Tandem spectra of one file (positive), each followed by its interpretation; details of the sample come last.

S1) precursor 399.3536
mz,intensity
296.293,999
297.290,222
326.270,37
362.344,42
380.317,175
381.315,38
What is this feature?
Best ion formula, uncertain: C23H47N2O3+. A better scan would help confirm this. Observed at 21.7 min.
Structure candidates for C23H46N2O3 [M+H]+, most likely first: pendecamaine, CCCCCCCCCCCCCCCC(=O)NCCC[N+](C)(C)CC(=O)[O-]: 25%; none of these: 75%
Peaks: m/z 296.293 C19H38NO+; m/z 297.290 C18H37N2O+

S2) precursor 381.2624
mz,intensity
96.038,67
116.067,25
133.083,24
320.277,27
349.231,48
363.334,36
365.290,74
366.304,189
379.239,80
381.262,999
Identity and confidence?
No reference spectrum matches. No formula scored well. Neutral losses: CH4O to 349.231. Observed at 21.8 min.

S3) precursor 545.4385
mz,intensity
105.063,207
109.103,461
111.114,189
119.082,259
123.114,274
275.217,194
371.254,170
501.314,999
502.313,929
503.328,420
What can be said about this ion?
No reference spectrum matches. No formula scored well. By mass alone: 109.103 C8H13+. Observed at 21.9 min.

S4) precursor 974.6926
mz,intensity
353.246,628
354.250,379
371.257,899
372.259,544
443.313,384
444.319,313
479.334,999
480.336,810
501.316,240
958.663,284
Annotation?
Likely formula C28H46O6 ([2M+NH4]+, ion C56H96NO12+). Class: Steroids and steroid derivatives. This ion alone may not settle the call. Observed at 21.9 min.
Peaks: m/z 353.246 C24H33O2+; m/z 354.250 C16H36NO7+; m/z 371.257 C24H35O3+; m/z 443.313 C28H43O4+; m/z 479.334 C28H47O6+; m/z 958.663 C55H92NO12+ loss of CH4

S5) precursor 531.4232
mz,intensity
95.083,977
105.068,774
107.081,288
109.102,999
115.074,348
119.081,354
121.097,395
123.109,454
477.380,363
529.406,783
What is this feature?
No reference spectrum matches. No formula scored well. By mass alone: 109.102 C8H13+. Observed at 22.0 min.

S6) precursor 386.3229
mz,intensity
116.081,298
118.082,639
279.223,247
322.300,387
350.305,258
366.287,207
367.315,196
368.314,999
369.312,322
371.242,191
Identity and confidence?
Ion formula C22H44NO4+; adduct and structure open. A better scan would help confirm this. Observed at 22.3 min.

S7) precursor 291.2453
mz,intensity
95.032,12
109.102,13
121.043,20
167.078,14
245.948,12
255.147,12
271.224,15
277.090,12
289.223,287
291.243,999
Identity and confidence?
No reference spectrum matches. Tentative formulas, best first: C18H31N2O+ (score 0.09, explains 32%). Observed at 22.7 min.

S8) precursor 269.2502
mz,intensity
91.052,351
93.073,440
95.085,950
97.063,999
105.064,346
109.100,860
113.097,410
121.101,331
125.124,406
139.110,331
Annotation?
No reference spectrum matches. Tentative formulas, best first: C17H33O2+ (score 0.32, explains 56%). Observed at 22.7 min.

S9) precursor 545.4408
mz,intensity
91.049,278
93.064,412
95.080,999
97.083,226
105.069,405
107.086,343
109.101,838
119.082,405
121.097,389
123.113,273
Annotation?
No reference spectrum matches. No formula scored well. By mass alone: 107.086 C8H11+. Observed at 22.8 min.

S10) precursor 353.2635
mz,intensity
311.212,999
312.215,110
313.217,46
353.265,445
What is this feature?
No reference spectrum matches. Tentative formulas, best first: C20H37N2OS+ (score 0.12, explains 44%). Neutral losses: C3H6 to 311.212. Observed at 22.8 min.

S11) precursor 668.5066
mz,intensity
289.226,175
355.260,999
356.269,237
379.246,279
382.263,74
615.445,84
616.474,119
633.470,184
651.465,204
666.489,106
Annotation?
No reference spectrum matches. No formula scored well. Neutral losses: H2O + NH3 to 633.470. Observed at 22.9 min.

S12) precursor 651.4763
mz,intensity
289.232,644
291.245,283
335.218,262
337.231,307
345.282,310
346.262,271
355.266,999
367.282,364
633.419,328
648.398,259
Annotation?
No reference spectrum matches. No formula scored well. Observed at 22.9 min.

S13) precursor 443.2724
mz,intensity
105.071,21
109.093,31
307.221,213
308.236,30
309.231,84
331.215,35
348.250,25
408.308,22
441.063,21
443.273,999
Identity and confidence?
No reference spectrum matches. No formula scored well. Observed at 22.9 min.

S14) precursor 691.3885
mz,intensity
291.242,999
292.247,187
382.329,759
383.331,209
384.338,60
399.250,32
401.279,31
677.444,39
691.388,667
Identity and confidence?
Best ion formula, uncertain: C32H60NaO14+. This ion alone may not settle the call. Observed at 23.1 min.

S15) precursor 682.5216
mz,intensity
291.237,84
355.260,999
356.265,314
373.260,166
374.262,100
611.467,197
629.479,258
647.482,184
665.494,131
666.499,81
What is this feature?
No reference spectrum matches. No formula scored well. Neutral losses: NH3 to 665.494, H2O + NH3 to 647.482. Observed at 23.8 min.

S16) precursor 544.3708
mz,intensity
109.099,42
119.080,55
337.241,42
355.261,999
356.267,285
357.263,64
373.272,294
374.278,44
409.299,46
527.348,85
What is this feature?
Likely formula C32H46O6 ([M+NH4]+, ion C32H50NO6+). Class: Steroids and steroid derivatives. Observed at 23.8 min.
Peaks: m/z 109.099 C8H13+; m/z 355.261 C24H35O2+; m/z 373.272 C24H37O3+

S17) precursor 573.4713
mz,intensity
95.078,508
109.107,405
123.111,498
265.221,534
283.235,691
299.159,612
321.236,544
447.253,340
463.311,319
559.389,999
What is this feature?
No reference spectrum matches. No formula scored well. Observed at 24.1 min.

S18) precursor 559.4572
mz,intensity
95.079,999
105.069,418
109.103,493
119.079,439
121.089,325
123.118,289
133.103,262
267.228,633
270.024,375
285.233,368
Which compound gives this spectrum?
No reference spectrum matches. No formula scored well. By mass alone: 123.118 C9H15+, 119.079 C4H11N2O2+. Observed at 24.2 min.

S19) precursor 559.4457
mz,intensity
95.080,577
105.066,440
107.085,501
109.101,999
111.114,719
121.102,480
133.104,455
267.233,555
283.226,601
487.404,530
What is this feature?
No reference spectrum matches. No formula scored well. By mass alone: 121.102 C9H13+, 109.101 C8H13+. Observed at 24.2 min.

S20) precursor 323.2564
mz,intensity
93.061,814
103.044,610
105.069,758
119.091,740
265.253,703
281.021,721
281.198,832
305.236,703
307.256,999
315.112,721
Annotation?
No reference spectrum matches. No formula scored well. Observed at 24.3 min.

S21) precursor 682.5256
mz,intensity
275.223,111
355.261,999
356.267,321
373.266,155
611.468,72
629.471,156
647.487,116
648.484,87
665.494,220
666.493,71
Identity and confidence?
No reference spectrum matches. No formula scored well. Neutral losses: NH3 to 665.494, H2O + NH3 to 647.487. Observed at 24.7 min.

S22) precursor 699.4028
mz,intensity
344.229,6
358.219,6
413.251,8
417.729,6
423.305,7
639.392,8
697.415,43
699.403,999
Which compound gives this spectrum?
Best ion formula, uncertain: C38H60NaO10+. Observed at 25.5 min.

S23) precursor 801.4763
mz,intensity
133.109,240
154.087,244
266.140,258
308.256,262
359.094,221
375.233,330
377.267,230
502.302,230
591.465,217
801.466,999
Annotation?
Best ion formula, uncertain: C40H74KO13+. This ion alone may not settle the call. Observed at 26.4 min.
Peaks: m/z 377.267 C23H37O4+; m/z 591.465 C36H63O6+; m/z 801.466 C40H74KO13+ (precursor)

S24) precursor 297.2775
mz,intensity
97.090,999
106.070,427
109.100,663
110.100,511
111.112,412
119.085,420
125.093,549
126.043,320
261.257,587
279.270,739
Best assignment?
Likely formula C19H36O2 ([M+H]+, ion C19H37O2+). Some main peaks are unassigned, so the spectrum may be mixed. Observed at 26.6 min.

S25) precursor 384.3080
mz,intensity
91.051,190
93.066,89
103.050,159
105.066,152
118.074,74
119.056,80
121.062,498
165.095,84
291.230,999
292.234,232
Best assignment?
Likely formula C22H38O4 ([M+NH4]+, ion C22H42NO4+). Some main peaks are unassigned, so the spectrum may be mixed. Observed at 27.4 min.

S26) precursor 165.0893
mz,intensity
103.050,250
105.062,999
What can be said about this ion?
Likely formula C10H12O2 ([M+H]+, ion C10H13O2+). Some main peaks are unassigned, so the spectrum may be mixed. Observed at 27.4 min.

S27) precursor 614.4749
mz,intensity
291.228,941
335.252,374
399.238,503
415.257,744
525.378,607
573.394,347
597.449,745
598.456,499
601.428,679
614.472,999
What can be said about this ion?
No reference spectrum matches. Tentative formulas, best first: C33H64N3O7+ (score 0.30, explains 77%). Neutral losses: NH3 to 597.449. Observed at 27.7 min.

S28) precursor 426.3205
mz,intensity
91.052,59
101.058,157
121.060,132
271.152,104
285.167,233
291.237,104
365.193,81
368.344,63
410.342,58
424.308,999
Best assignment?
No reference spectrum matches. Tentative formulas, best first: C24H44NO5+ (score 0.67, explains 64%). Top candidate: [M+NH4]+ of C24H40O5. If C24H44NO5+: fragments: 285.167 C15H25O5+, 271.152 C14H23O5+, 101.058 C5H9O2+, 91.052 C7H7+. Observed at 28.0 min.

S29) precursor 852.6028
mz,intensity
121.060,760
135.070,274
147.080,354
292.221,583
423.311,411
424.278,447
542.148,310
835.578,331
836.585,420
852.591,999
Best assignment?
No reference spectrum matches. No formula scored well. Neutral losses: NH3 to 835.578. Observed at 28.0 min.

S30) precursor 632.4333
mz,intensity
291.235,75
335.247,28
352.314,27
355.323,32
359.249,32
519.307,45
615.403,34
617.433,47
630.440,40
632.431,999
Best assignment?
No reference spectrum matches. No formula scored well. Neutral losses: NH3 to 615.403. Observed at 28.0 min.

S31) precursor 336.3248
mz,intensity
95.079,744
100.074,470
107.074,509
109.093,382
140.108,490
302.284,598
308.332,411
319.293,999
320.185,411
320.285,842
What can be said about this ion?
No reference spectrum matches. No formula scored well. By mass alone: 140.108 C8H14NO+. Observed at 29.8 min.

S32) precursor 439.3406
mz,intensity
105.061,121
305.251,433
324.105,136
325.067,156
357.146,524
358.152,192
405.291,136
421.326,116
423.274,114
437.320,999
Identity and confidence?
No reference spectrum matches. No formula scored well. Neutral losses: H2O to 421.326. Observed at 30.0 min.

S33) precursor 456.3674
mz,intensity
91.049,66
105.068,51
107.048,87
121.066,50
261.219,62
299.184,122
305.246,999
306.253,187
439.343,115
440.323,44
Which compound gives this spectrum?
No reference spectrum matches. No formula scored well. Observed at 30.0 min.

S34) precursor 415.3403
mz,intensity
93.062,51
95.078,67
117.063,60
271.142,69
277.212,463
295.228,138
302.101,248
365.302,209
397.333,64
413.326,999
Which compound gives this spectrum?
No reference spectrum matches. No formula scored well. Observed at 30.6 min.

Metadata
Sample origin: Bacteria (unidentified marine isolate)
MS platform: micrOTOF-Q II
Preparation in this study: Cultures in A1 liquid medium extracted with ethyl acetate; reverse phase C18 LC-MS on micrOTOF-Q II, electrospray positive mode.
Material: bacterial culture extract
Extract: ethyl acetate
Insecticidal activity class: C
Medium: A1 liquid medium
Method: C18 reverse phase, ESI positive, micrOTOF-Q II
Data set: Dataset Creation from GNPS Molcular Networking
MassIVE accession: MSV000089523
